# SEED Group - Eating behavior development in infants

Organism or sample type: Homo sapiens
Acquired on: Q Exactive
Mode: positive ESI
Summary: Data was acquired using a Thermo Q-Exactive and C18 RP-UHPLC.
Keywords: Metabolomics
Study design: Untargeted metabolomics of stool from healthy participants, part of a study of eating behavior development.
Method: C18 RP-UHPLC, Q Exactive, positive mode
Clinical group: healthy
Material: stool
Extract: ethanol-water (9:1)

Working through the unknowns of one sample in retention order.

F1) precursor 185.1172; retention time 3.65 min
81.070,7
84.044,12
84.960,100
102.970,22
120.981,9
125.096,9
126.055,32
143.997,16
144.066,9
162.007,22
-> C10H17O3+; most likely C10H16O3 as [M+H]+. No structure assigned. Much of the strong signal is not assigned to this ion.

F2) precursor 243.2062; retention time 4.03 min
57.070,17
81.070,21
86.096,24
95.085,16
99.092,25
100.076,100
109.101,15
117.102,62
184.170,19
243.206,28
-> Small ions: 117.102 C5H13N2O+, 109.101 C8H13+, 100.076 C5H10NO+, 99.092 C5H11N2+, 95.085 C7H11+, 86.096 C5H12N+, 81.070 C6H9+, 57.070 C4H9+. Often a marker: 86.096 (leucine or isoleucine immonium); isomers are possible. Tentative formulas, best first: C13H27N2O2+ (score 0.44, explains 81%).

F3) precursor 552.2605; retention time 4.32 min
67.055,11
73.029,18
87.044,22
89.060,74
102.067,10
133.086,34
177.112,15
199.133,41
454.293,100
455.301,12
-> C26H43NNaO8S+; most likely C26H43NO8S as [M+Na]+. No structure assigned. Likely class: Steroids and steroid derivatives. (p = 0.89).
Peaks:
67.055 C5H7+
73.029 C3H5O2+
87.044 C4H7O2+
89.060 C4H9O2+
177.112 C8H17O4+
199.133 C11H19O3+
454.293 C26H41NNaO4+ loss of H2O4S
455.301 C25H43O7+ loss of CNNaOS
